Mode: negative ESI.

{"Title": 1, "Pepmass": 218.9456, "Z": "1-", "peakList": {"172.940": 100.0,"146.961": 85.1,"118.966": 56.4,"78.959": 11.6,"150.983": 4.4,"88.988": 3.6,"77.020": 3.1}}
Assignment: Reads as inorganic or metal-containing ion. tR 2.9 min. Energy setting: 30.

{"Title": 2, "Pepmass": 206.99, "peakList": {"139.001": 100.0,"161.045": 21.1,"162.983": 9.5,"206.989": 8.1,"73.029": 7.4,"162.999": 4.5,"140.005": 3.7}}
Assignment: Unknown. The spectrum may be mixed. tR 2.9 min. Energy setting: 30.

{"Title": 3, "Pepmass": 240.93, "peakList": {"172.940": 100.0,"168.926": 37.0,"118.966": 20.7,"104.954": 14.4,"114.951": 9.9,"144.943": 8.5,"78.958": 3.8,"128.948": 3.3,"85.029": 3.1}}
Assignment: Reads as inorganic or metal-containing ion. tR 2.9 min. Energy setting: 30.

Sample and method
Organism: Zea mays
MS platform: Thermo Q Exactive Orbitrap
Preparation in this study: Reversed phase LC on ACE Excel 2 C18-PFP column (100 x 2.1 mm, 2 um), Thermo Q Exactive Orbitrap, positive and negative mode.
Study design: Maize plants were grown under different temperature regimes (normal, hot day, hot day and hot night). Developing kernels were sampled at several days after pollination.
Method: negative mode
Time: 16 days after pollination
Treatment: control temperature (normal day / normal night)
Material: Maize kernel
Dataset: 2014 Biotron Experiment Metabolites
